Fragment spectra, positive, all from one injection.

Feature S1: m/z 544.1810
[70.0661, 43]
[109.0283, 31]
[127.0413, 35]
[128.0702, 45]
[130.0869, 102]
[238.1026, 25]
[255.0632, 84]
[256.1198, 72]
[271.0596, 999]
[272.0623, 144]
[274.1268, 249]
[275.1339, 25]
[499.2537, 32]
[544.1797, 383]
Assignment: C27H30NO11+; most likely C27H29NO11 as [M+H]+. No structure assigned. Confidence 0.75. Retention time: 233 s.

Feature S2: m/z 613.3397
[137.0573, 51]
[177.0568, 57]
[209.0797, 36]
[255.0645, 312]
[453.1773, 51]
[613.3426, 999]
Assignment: [M+Na]+ of C26H54O14; best candidate, uncertain: HO-PEG13-OH, OCCOCCOCCOCCOCCOCCOCCOCCOCCOCCOCCOCCOCCO. Another ion of the same compound would help confirm this. Confidence 0.64. Retention time: 235 s.

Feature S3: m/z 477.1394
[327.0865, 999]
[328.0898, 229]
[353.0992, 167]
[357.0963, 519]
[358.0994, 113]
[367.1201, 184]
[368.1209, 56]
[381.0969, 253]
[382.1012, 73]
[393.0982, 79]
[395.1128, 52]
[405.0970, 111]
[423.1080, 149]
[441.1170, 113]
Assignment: Neutral losses: 2 H2O to 441.1170, 3 H2O to 423.1080. Likely COc1cc(-c2cc(=O)c3c(O)c(C4OC(CO)C(O)C(O)C4O)c(OC)cc3o2)ccc1O or a close isomer (C23H24O11, [M+H]+). Confidence 0.82. Retention time: 236 s.

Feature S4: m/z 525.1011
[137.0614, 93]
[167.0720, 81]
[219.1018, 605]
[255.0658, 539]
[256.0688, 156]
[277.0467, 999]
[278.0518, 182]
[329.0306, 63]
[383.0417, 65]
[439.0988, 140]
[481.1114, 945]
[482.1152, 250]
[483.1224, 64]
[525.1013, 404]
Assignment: Neutral losses: CO2 to 481.1114. Likely Malonyldaidzin, O=C(O)CC(=O)OCC1OC(Oc2ccc3c(=O)c(-c4ccc(O)cc4)coc3c2)C(O)C(O)C1O or a close isomer (C24H22O12, [M+Na]+). Confidence 0.76. Retention time: 236 s.
Ranked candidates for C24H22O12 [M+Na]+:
Malonyldaidzin, O=C(O)CC(=O)OCC1OC(Oc2ccc3c(=O)c(-c4ccc(O)cc4)coc3c2)C(O)C(O)C1O (21%)
O=C(O)CC(=O)OCC1OC(Oc2cc(O)c3c(=O)c(-c4ccccc4)coc3c2)C(O)C(O)C1O (13%)
none of these (66%)

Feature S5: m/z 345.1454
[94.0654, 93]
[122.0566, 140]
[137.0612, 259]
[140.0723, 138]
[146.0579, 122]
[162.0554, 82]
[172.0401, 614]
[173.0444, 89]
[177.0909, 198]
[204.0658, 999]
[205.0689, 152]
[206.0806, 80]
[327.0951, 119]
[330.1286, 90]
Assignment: Small ions: 94.0654 C6H8N+. Retention time: 243 s.

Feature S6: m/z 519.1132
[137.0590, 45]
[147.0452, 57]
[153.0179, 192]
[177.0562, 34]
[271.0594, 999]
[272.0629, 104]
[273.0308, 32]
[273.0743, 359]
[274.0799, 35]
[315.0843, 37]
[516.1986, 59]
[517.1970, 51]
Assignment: Likely O=C(O)CC(=O)OCC1OC(Oc2cc(O)c3c(=O)cc(-c4ccc(O)cc4)oc3c2)C(O)C(O)C1O or a close isomer (C24H22O13, [M+H]+). Confidence 0.80. Retention time: 258 s.

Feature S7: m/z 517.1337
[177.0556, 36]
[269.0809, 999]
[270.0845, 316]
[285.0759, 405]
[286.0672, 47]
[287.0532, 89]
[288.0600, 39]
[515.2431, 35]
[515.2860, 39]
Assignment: Tentatively 6'-Malonyl Ononin, COc1ccc(-c2coc3cc(OC4OC(COC(=O)CC(=O)O)C(O)C(O)C4O)ccc3c2=O)cc1 or a related isomer (C25H24O12, [M+H]+). Confidence 0.55. Retention time: 277 s.
Ranked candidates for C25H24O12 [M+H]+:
6'-Malonyl Ononin, COc1ccc(-c2coc3cc(OC4OC(COC(=O)CC(=O)O)C(O)C(O)C4O)ccc3c2=O)cc1 (55%)
none of these (45%)

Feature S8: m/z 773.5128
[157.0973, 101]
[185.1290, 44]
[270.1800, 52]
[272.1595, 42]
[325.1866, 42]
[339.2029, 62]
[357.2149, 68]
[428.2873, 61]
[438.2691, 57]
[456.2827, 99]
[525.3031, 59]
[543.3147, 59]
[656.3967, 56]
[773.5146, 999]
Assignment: Tentatively CCC(C)C(NC(=O)C(C)NC(=O)CCCN)C(=O)NC(CO)C(=O)NC(C(=O)NC(CO)C(=O)NC(CC(C)C)C(=O)NC(CO)CC(C)C)C(C)C or a related isomer (C36H68N8O10, [M+H]+). Likely class: Polypeptides. Confidence 0.51. Retention time: 281 s.

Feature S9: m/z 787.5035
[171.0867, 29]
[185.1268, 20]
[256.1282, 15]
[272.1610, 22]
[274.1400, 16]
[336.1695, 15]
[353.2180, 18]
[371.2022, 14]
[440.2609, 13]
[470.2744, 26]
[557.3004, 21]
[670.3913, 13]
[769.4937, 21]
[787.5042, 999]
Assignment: Neutral losses: H2O to 769.4937. Retention time: 282 s.

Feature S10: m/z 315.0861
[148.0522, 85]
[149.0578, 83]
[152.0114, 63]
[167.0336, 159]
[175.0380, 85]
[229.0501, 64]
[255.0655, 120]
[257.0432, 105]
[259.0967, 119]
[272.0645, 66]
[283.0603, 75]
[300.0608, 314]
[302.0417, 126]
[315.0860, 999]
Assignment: Neutral losses: CH4O to 283.0603, C2H4O2 to 255.0655. Peaks explained: 255.0655 C15H11O4+, 167.0336 C8H7O4+. C17H15O6+; most likely C17H14O6 as [M+H]+. No structure assigned. Retention time: 303 s.

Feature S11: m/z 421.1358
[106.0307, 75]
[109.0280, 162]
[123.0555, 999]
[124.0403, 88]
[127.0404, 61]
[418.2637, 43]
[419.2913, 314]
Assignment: Small ions: 123.0555 C6H7N2O+, 109.0280 C6H5O2+. Retention time: 307 s.

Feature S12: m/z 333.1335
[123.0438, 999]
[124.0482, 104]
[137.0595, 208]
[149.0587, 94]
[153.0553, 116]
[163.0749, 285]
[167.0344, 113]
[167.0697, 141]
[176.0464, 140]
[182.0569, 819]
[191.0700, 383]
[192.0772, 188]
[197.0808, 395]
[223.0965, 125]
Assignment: Tentatively COc1cc(C2COc3cc(O)ccc3C2)c(O)c(OC)c1OC or a related isomer (C18H20O6, [M+H]+). Likely class: Isoflavonoids. Confidence 0.52. Retention time: 314 s.
Ranked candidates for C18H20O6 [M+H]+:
COc1cc(C2COc3cc(O)ccc3C2)c(O)c(OC)c1OC (10%)
5'-Hydroxy-3'-methoxysativan, COc1c(O)cc(C2COc3cc(O)ccc3C2)c(OC)c1OC (8%)
Lonchocarpan, COc1cc(O)c(OC)c(OC)c1C1COc2cc(O)ccc2C1 (8%)
COc1cc(O)c(C2COc3cc(O)ccc3C2)c(OC)c1OC (in silico) (3%)
none of these (71%)

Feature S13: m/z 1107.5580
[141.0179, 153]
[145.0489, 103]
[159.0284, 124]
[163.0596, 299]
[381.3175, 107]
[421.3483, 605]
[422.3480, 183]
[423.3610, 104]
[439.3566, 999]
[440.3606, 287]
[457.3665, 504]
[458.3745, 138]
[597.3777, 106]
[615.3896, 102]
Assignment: Peaks explained: 457.3665 C30H49O3+, 439.3566 C30H47O2+, 423.3610 C30H47O+, 163.0596 C6H11O5+, 159.0284 C6H7O5+, 141.0179 C6H5O4+. Tentatively CC1(C)CC2C3=CCC4C5(C)CCC(OC6OC(C(=O)O)C(O)C(O)C6OC6OC(CO)C(O)C(O)C6O)C(C)(CO)C5CCC4(C)C3(C)CCC2(C)C(OC2OCC(O)C(O)C2OC2OC(CO)C(O)C(O)C2O)C1O or a related isomer (C53H86O24, [M+H]+). Likely class: Organooxygen compounds. Confidence 0.53. Retention time: 323 s.
Ranked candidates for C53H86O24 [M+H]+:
Soyasaponin A2, CC1(C)CC2C3=CCC4C5(C)CCC(OC6OC(C(=O)O)C(O)C(O)C6OC6OC(CO)C(O)C(O)C6O)C(C)(CO)C5CCC4(C)C3(C)CCC2(C)C(OC2OCC(O)C(OC3OC(CO)C(O)C(O)C3O)C2O)C1O (30%)
CC1(C)CC2C3=CCC4C5(C)CCC(OC6OC(C(=O)O)C(O)C(O)C6OC6OC(CO)C(O)C(O)C6O)C(C)(CO)C5CCC4(C)C3(C)CCC2(C)C(OC2OCC(O)C(O)C2OC2OC(CO)C(O)C(O)C2O)C1O (15%)
CC1(C)CC2C3=CCC4C5(C)CCC(OC6OC(C(=O)O)C(O)C(O)C6OC6OC(CO)C(O)C(O)C6OC6OC(CO)C(O)C(O)C6O)C(C)(CO)C5CCC4(C)C3(C)CCC2(C)C(OC2OCC(O)C(O)C2O)C1O (10%)
none of these (45%)

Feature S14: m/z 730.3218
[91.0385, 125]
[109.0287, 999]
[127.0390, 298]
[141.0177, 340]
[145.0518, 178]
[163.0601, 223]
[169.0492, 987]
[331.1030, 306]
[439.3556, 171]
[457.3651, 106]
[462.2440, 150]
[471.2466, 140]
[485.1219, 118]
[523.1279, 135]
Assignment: Small ions: 163.0601 C6H11O5+, 127.0390 C6H7O3+, 109.0287 C6H5O2+, 91.0385 C3H7O3+. Retention time: 324 s.

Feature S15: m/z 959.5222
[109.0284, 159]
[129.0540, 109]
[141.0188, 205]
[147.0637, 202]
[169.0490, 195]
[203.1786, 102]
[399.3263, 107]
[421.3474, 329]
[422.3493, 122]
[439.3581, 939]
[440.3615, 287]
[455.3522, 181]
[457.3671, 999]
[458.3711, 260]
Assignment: C48H79O19+; most likely C48H78O19 as [M+H]+. No structure assigned. Confidence 0.92. Retention time: 326 s.
Ranked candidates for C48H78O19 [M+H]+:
CC1OC(OC2C(OC3C(OC4CCC5(C)C(CCC6(C)C5CC=C5C7CC(C)(CO)CC(O)C7(C)CCC56C)C4(C)CO)OC(C(=O)O)C(O)C3O)OC(CO)C(O)C2O)C(O)C(O)C1O (15%)
soyasaponin A3, CC1OC(OC2C(OC3C(OC4CCC5(C)C(CCC6(C)C5CC=C5C7CC(C)(C)C(O)C(O)C7(C)CCC56C)C4(C)CO)OC(C(=O)O)C(O)C3O)OC(CO)C(O)C2O)C(O)C(O)C1O (8%)
none of these (77%)

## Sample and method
Source given for the study: food metagenome
MS platform: maXis
Study design: Grain, plant, animal-feed and complex food samples from the Global FoodOmics project were profiled by untargeted LC-MS/MS. The design is a survey of many different foods with no intervention.
Run details: material: Grain_mixtures_zoo_foods_wheat_base; method: C18 RP-UHPLC, positive mode LC-MS/MS, Bruker maXis Impact; extract: ethanol; food description: mazuri elephant supplement 29
Title: GFOP - Food - Plate22 grain complex
MassIVE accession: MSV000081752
